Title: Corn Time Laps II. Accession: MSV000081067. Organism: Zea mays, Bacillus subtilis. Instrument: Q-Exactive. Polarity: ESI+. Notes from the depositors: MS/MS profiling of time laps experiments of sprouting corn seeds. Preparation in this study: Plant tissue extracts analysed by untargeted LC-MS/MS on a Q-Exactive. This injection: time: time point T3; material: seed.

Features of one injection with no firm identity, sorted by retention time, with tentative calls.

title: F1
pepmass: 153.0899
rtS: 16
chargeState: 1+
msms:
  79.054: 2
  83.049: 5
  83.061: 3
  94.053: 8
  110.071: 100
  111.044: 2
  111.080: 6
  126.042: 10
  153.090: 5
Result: Likely formula C9H12O2 ([M+H]+, ion C9H13O2+).

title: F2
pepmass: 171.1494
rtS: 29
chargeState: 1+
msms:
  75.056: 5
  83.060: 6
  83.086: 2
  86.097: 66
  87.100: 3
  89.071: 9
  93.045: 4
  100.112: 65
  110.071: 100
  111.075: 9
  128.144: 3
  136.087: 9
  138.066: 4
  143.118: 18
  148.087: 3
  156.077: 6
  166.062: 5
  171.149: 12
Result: Best ion formula, uncertain: C9H19N2O+.
Peak formulas, by exact mass: 75.056: C2H7N2O+ loss of C7H12 | 83.060: C4H7N2+ loss of C5H12O | 86.097: C5H12N+ loss of C4H7NO | 89.071: C3H9N2O+ loss of C6H10 | 100.112: C6H14N+ loss of C3H5NO | 143.118: C7H15N2O+ loss of C2H4 | 171.149: C9H19N2O+ (precursor)

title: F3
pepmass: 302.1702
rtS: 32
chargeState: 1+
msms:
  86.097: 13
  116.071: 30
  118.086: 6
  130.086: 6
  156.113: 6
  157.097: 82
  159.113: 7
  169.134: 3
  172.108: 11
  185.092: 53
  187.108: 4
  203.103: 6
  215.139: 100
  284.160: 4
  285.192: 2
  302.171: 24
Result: Tentatively Ser-Pro-Val, CC(C)C(NC(=O)C1CCCN1C(=O)C(N)CO)C(=O)O or a related isomer (C13H23N3O5, [M+H]+).
Structure candidates for C13H23N3O5 [M+H]+, most likely first: Ser-Pro-Val, CC(C)C(NC(=O)C1CCCN1C(=O)C(N)CO)C(=O)O 68% | not listed 32%
Peak formulas, by exact mass: 86.097: C5H12N+ | 116.071: C5H10NO2+ | 118.086: C5H12NO2+ | 130.086: C6H12NO2+ | 156.113: C7H14N3O+ | 157.097: C7H13N2O2+ | 159.113: C7H15N2O2+ | 172.108: C7H14N3O2+ | 185.092: C8H13N2O3+ | 203.103: C8H15N2O4+ loss of C5H9NO | 215.139: C10H19N2O3+ loss of C3H5NO2 | 284.160: C13H22N3O4+ loss of H2O | 302.171: C13H24N3O5+ (precursor)

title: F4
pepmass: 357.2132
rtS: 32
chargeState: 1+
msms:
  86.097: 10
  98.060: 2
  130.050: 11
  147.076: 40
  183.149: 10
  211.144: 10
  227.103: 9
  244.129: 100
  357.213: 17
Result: Tentatively Ile-Pro-Gln, CCC(C)C(N)C(=O)N1CCCC1C(=O)NC(CCC(N)=O)C(=O)O or a related isomer (C16H28N4O5, [M+H]+).
Structure candidates for C16H28N4O5 [M+H]+, most likely first: Ile-Pro-Gln, CCC(C)C(N)C(=O)N1CCCC1C(=O)NC(CCC(N)=O)C(=O)O 38% | Leu-Pro-Gln, CC(C)CC(N)C(=O)N1CCCC1C(=O)NC(CCC(N)=O)C(=O)O 20% | not listed 42%
Peak formulas, by exact mass: 86.097: C5H12N+ | 130.050: C5H8NO3+ | 147.076: C5H11N2O3+ | 183.149: C10H19N2O+ | 211.144: C11H19N2O2+ | 227.103: C10H15N2O4+ | 244.129: C10H18N3O4+ | 357.213: C16H29N4O5+ (precursor)

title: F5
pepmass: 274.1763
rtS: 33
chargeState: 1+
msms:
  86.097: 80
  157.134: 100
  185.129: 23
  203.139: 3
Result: Likely formula C12H23N3O4 ([M+H]+, ion C12H24N3O4+).
Structure candidates for C12H23N3O4 [M+H]+, most likely first: Ile-Ala-Ala, CCC(C)C(N)C(=O)NC(C)C(=O)NC(C)C(=O)O 13% | Leu-Ala-Ala, CC(C)CC(N)C(=O)NC(C)C(=O)NC(C)C(=O)O 7% | Ala-Ile-Ala, CCC(C)C(NC(=O)C(C)N)C(=O)NC(C)C(=O)O 5% | Ala-Leu-Ala, CC(C)CC(NC(=O)C(C)N)C(=O)NC(C)C(=O)O 3% | not listed 72%
Peak formulas, by exact mass: 86.097: C5H12N+ | 157.134: C8H17N2O+ | 185.129: C9H17N2O2+ loss of C3H7NO2

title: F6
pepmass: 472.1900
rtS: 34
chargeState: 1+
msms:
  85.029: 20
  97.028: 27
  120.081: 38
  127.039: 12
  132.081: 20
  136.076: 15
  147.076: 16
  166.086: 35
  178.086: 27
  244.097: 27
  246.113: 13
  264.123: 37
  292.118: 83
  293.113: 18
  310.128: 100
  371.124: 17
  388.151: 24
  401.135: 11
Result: Fragments with one fitting formula: 147.076 C5H11N2O3+, 132.081 C9H10N+, 120.081 C8H10N+, 85.029 C4H5O2+. Often a marker: 120.081 (phenylalanine immonium); isomers are possible. Formula candidates: C20H30N3O10+ 0.14.

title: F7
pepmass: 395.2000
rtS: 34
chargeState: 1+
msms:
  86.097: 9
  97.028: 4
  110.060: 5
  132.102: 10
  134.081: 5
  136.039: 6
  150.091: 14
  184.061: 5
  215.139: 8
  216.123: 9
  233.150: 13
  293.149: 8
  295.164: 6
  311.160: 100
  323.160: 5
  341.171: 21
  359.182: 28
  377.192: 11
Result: Likely formula C16H30N2O9 ([M+H]+, ion C16H31N2O9+).
Peak formulas, by exact mass: 86.097: C5H12N+ | 97.028: C5H5O2+ | 110.060: C6H8NO+ | 132.102: C6H14NO2+ | 134.081: C5H12NO3+ | 136.039: C7H6NO2+ | 150.091: C9H12NO+ | 184.061: C8H10NO4+ | 215.139: C10H19N2O3+ | 216.123: C10H18NO4+ | 233.150: C10H21N2O4+ | 293.149: C15H21N2O4+ | 295.164: C15H23N2O4+ | 311.160: C15H23N2O5+ loss of CH8O4 | 323.160: C16H23N2O5+ loss of H8O4 | 341.171: C16H25N2O6+ loss of 3 H2O | 359.182: C16H27N2O7+ loss of 2 H2O | 377.192: C16H29N2O8+ loss of H2O

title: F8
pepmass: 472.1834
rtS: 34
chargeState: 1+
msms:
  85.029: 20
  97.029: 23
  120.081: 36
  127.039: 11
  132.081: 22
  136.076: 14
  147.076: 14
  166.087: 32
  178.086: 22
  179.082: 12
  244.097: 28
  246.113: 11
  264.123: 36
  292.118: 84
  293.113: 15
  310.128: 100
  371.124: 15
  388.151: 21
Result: Best ion formula, uncertain: C21H30NO11+.
Peak formulas, by exact mass: 85.029: C4H5O2+ | 97.029: C5H5O2+ | 120.081: C8H10N+ | 127.039: C6H7O3+ | 132.081: C9H10N+ | 136.076: C8H10NO+ | 166.087: C9H12NO2+ | 178.086: C10H12NO2+ | 244.097: C14H14NO3+ | 246.113: C14H16NO3+ | 264.123: C14H18NO4+ | 292.118: C15H18NO5+ | 310.128: C15H20NO6+

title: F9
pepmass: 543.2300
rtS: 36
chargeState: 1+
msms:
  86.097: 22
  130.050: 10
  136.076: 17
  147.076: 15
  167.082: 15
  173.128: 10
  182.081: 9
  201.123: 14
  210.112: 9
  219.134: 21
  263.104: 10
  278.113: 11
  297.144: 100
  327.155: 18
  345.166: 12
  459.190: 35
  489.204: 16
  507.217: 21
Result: Fragments with one fitting formula: 147.076 C5H11N2O3+, 130.050 C5H8NO3+, 86.097 C5H12N+. Often a marker: 86.097 (leucine or isoleucine immonium); isomers are possible.

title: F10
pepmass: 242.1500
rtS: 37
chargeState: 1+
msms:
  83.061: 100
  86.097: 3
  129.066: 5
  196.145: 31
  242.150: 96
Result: Likely formula C11H19N3O3 ([M+H]+, ion C11H20N3O3+).
Structure candidates for C11H19N3O3 [M+H]+, most likely first: CCC(C)C(NC(=O)C1CCC(N)=N1)C(=O)O (in silico) 10% | CC(C)CC(NC(=O)C1CCC(N)=N1)C(=O)O (in silico) 9% | not listed 81%
Peak formulas, by exact mass: 83.061: C4H7N2+ | 129.066: C5H9N2O2+ | 196.145: C10H18N3O+ loss of CH2O2 | 242.150: C11H20N3O3+ (precursor)

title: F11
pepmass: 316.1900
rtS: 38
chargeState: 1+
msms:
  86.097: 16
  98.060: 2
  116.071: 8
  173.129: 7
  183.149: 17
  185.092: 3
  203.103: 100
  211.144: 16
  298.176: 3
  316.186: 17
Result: Fragments with one fitting formula: 116.071 C5H10NO2+, 86.097 C5H12N+. Often a marker: 86.097 (leucine or isoleucine immonium); isomers are possible.

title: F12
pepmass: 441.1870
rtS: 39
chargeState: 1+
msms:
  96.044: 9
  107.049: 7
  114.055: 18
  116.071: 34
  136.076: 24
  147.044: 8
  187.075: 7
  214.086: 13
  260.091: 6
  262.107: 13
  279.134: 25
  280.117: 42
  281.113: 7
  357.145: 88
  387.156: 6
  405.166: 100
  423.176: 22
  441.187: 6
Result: Likely formula C20H28N2O9 ([M+H]+, ion C20H29N2O9+).
Structure candidates for C20H28N2O9 [M+H]+, most likely first: O=C(CNC(Cc1ccc(O)cc1)C(=O)N1CCCC1C(=O)O)C(O)C(O)C(O)CO (in silico) 9% | O=C(O)C1CCCN1C(=O)C(Cc1ccc(O)cc1)NCC1(O)OC(CO)C(O)C1O (in silico) 5% | not listed 86%
Peak formulas, by exact mass: 96.044: C5H6NO+ | 107.049: C7H7O+ | 114.055: C5H8NO2+ | 116.071: C5H10NO2+ | 136.076: C8H10NO+ | 147.044: C9H7O2+ | 187.075: C12H11O2+ | 214.086: C13H12NO2+ | 260.091: C14H14NO4+ | 262.107: C14H16NO4+ | 279.134: C14H19N2O4+ | 280.117: C14H18NO5+ | 281.113: C13H17N2O5+ | 357.145: C19H21N2O5+ loss of CH8O4 | 387.156: C20H23N2O6+ loss of 3 H2O | 405.166: C20H25N2O7+ loss of 2 H2O | 423.176: C20H27N2O8+ loss of H2O | 441.187: C20H29N2O9+ (precursor)

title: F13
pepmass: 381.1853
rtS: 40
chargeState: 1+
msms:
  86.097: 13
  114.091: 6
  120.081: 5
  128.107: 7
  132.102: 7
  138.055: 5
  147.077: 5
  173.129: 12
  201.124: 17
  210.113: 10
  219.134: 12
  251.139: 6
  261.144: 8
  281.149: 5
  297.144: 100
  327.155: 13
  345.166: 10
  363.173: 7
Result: Likely formula C15H28N2O9 ([M+H]+, ion C15H29N2O9+). A better scan would help confirm this.
Peak formulas, by exact mass: 86.097: C5H12N+ | 114.091: C6H12NO+ | 120.081: C8H10N+ | 128.107: C7H14NO+ | 132.102: C6H14NO2+ | 138.055: C7H8NO2+ | 147.077: C5H11N2O3+ | 173.129: C8H17N2O2+ | 201.124: C9H17N2O3+ | 219.134: C9H19N2O4+ | 251.139: C13H19N2O3+ | 261.144: C11H21N2O5+ | 281.149: C14H21N2O4+ | 297.144: C14H21N2O5+ loss of CH8O4 | 327.155: C15H23N2O6+ loss of 3 H2O | 345.166: C15H25N2O7+ loss of 2 H2O

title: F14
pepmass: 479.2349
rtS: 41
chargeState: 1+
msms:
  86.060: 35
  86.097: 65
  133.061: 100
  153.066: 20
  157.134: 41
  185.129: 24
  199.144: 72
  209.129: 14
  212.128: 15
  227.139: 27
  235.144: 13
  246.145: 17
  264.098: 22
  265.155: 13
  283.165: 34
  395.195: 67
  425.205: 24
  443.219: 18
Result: Losses from the precursor: 3 H2O to 425.205. Fragments with one fitting formula: 86.097 C5H12N+, 86.060 C4H8NO+. Often a marker: 86.097 (leucine or isoleucine immonium); isomers are possible. Formula candidates: C19H35N4O10+ 0.09.

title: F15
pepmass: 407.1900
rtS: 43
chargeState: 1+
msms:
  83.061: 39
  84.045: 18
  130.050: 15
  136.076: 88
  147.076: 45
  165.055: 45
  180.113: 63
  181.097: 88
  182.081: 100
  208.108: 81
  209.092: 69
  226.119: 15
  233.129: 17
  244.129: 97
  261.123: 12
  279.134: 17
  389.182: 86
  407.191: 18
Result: Tentatively Gln-Pro-Tyr, NC(=O)CCC(N)C(=O)N1CCCC1C(=O)NC(Cc1ccc(O)cc1)C(=O)O or a related isomer (C19H26N4O6, [M+H]+).
Structure candidates for C19H26N4O6 [M+H]+, most likely first: Gln-Pro-Tyr, NC(=O)CCC(N)C(=O)N1CCCC1C(=O)NC(Cc1ccc(O)cc1)C(=O)O 66% | not listed 34%
Peak formulas, by exact mass: 83.061: C4H7N2+ | 84.045: C4H6NO+ | 130.050: C5H8NO3+ | 136.076: C8H10NO+ | 147.076: C5H11N2O3+ | 165.055: C9H9O3+ | 180.113: C9H14N3O+ | 181.097: C9H13N2O2+ | 182.081: C9H12NO3+ | 208.108: C10H14N3O2+ | 209.092: C10H13N2O3+ | 226.119: C10H16N3O3+ | 233.129: C13H17N2O2+ | 244.129: C10H18N3O4+ | 261.123: C14H17N2O3+ | 279.134: C14H19N2O4+ | 389.182: C19H25N4O5+ loss of H2O | 407.191: C19H27N4O6+ (precursor)

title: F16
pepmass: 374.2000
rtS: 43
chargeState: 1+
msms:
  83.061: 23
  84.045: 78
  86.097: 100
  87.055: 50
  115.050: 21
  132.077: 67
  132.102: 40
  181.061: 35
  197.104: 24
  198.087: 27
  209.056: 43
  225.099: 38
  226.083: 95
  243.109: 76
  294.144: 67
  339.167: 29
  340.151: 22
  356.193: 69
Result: Best ion formula, uncertain: C15H28N5O6+.
Peak formulas, by exact mass: 83.061: C4H7N2+ | 84.045: C4H6NO+ | 86.097: C5H12N+ | 87.055: C3H7N2O+ | 115.050: C4H7N2O2+ | 132.077: C4H10N3O2+ | 132.102: C6H14NO2+ | 181.061: C8H9N2O3+ | 197.104: C8H13N4O2+ | 198.087: C8H12N3O3+ | 225.099: C9H13N4O3+ | 226.083: C9H12N3O4+ | 243.109: C9H15N4O4+ | 294.144: C14H20N3O4+ loss of CH8N2O2 | 339.167: C15H23N4O5+ loss of H2O + NH3 | 356.193: C15H26N5O5+ loss of H2O

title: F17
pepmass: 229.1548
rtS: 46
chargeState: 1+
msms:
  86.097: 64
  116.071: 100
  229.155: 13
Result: Composition C11H21N2O3+; not identified further. May be an in-source fragment.
Peak formulas, by exact mass: 86.097: C5H12N+ | 116.071: C5H10NO2+ | 229.155: C11H21N2O3+ (precursor)

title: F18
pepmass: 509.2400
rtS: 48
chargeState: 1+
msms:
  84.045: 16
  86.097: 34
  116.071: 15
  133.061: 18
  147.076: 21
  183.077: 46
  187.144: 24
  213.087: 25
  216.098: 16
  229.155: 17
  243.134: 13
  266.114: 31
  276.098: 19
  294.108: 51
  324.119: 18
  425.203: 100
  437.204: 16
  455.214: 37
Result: Fragments with one fitting formula: 147.076 C5H11N2O3+, 116.071 C5H10NO2+, 86.097 C5H12N+, 84.045 C4H6NO+. Often a marker: 86.097 (leucine or isoleucine immonium), 84.045 (glutamate or glutamine fragment); isomers are possible.

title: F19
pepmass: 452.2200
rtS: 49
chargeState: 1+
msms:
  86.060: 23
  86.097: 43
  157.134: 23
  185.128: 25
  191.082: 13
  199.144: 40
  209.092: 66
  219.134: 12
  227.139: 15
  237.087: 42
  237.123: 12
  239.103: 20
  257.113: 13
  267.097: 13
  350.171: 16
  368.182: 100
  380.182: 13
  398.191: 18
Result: Fragments with one fitting formula: 86.097 C5H12N+, 86.060 C4H8NO+. Often a marker: 86.097 (leucine or isoleucine immonium); isomers are possible.

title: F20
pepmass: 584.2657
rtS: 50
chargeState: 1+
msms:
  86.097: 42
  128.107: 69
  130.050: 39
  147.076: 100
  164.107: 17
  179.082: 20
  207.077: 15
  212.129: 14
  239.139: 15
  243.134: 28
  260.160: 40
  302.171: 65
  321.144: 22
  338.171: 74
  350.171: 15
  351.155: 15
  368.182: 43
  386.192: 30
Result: Losses from the precursor: C12H20O10 to 260.160. Fragments with one fitting formula: 147.076 C5H11N2O3+, 130.050 C5H8NO3+, 86.097 C5H12N+. Often a marker: 86.097 (leucine or isoleucine immonium); isomers are possible. Formula candidates: C23H42N3O14+ 0.16.

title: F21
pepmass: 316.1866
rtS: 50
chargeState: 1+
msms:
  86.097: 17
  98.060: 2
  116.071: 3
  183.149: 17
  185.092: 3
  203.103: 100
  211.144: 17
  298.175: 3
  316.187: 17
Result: Tentatively Ile-Pro-Ser, CCC(C)C(N)C(=O)N1CCCC1C(=O)NC(CO)C(=O)O or a related isomer (C14H25N3O5, [M+H]+). Likely class: Polypeptides.
Structure candidates for C14H25N3O5 [M+H]+, most likely first: Ile-Pro-Ser, CCC(C)C(N)C(=O)N1CCCC1C(=O)NC(CO)C(=O)O 25% | Leu-Pro-Ser, CC(C)CC(N)C(=O)N1CCCC1C(=O)NC(CO)C(=O)O 20% | not listed 55%
Peak formulas, by exact mass: 86.097: C5H12N+ | 183.149: C10H19N2O+ | 203.103: C8H15N2O4+ | 211.144: C11H19N2O2+ | 316.187: C14H26N3O5+ (precursor)

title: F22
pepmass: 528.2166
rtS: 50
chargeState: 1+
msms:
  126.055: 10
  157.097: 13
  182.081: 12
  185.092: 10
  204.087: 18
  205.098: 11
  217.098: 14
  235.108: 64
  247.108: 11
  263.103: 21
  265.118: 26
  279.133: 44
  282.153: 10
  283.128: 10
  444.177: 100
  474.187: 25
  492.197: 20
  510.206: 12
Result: Losses from the precursor: H2O to 510.206, 2 H2O to 492.197, 3 H2O to 474.187. Formula candidates: C27H34N3O6S+ 0.20.

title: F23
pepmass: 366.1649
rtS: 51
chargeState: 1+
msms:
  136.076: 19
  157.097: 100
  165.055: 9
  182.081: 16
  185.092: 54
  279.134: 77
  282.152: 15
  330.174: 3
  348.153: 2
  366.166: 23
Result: Tentatively Ser-Pro-Tyr, NC(CO)C(=O)N1CCCC1C(=O)NC(Cc1ccc(O)cc1)C(=O)O or a related isomer (C17H23N3O6, [M+H]+).
Structure candidates for C17H23N3O6 [M+H]+, most likely first: Ser-Pro-Tyr, NC(CO)C(=O)N1CCCC1C(=O)NC(Cc1ccc(O)cc1)C(=O)O 67% | not listed 33%
Peak formulas, by exact mass: 136.076: C8H10NO+ | 157.097: C7H13N2O2+ | 165.055: C9H9O3+ | 182.081: C9H12NO3+ | 185.092: C8H13N2O3+ | 279.134: C14H19N2O4+ loss of C3H5NO2 | 366.166: C17H24N3O6+ (precursor)

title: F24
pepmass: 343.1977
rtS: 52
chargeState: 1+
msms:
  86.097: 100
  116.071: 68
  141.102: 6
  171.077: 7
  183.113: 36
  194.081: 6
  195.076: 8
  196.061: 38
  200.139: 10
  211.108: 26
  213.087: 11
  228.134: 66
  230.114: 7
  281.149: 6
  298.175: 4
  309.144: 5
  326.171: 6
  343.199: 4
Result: Tentatively Leu-Asn-Pro, CC(C)CC(N)C(=O)NC(CC(N)=O)C(=O)N1CCCC1C(=O)O or a related isomer (C15H26N4O5, [M+H]+).
Structure candidates for C15H26N4O5 [M+H]+, most likely first: Leu-Asn-Pro, CC(C)CC(N)C(=O)NC(CC(N)=O)C(=O)N1CCCC1C(=O)O 54% | Ile-Asn-Pro, CCC(C)C(N)C(=O)NC(CC(N)=O)C(=O)N1CCCC1C(=O)O 8% | not listed 38%
Peak formulas, by exact mass: 86.097: C5H12N+ | 116.071: C5H10NO2+ | 141.102: C7H13N2O+ | 171.077: C7H11N2O3+ | 183.113: C9H15N2O2+ | 194.081: C10H12NO3+ | 195.076: C9H11N2O3+ | 196.061: C9H10NO4+ | 200.139: C9H18N3O2+ | 211.108: C10H15N2O3+ | 213.087: C9H13N2O4+ | 228.134: C10H18N3O3+ | 230.114: C9H16N3O4+ | 281.149: C14H21N2O4+ loss of CH6N2O | 326.171: C15H24N3O5+ loss of NH3 | 343.199: C15H27N4O5+ (precursor)

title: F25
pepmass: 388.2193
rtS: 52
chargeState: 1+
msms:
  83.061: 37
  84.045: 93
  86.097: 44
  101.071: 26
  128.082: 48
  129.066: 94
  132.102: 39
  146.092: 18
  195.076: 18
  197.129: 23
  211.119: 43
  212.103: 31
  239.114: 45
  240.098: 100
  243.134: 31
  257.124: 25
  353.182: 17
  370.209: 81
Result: Tentatively Gln-Gln-Ile, CCC(C)C(NC(=O)C(CCC(N)=O)NC(=O)C(N)CCC(N)=O)C(=O)O or a related isomer (C16H29N5O6, [M+H]+).
Structure candidates for C16H29N5O6 [M+H]+, most likely first: Gln-Gln-Leu, CC(C)CC(NC(=O)C(CCC(N)=O)NC(=O)C(N)CCC(N)=O)C(=O)O 28% | Gln-Gln-Ile, CCC(C)C(NC(=O)C(CCC(N)=O)NC(=O)C(N)CCC(N)=O)C(=O)O 15% | not listed 57%
Peak formulas, by exact mass: 83.061: C4H7N2+ | 84.045: C4H6NO+ | 86.097: C5H12N+ | 101.071: C4H9N2O+ | 128.082: C5H10N3O+ | 129.066: C5H9N2O2+ | 132.102: C6H14NO2+ | 146.092: C5H12N3O2+ | 195.076: C9H11N2O3+ | 197.129: C10H17N2O2+ | 211.119: C9H15N4O2+ | 212.103: C9H14N3O3+ | 239.114: C10H15N4O3+ | 240.098: C10H14N3O4+ | 243.134: C11H19N2O4+ | 257.124: C10H17N4O4+ | 353.182: C16H25N4O5+ loss of H2O + NH3 | 370.209: C16H28N5O5+ loss of H2O
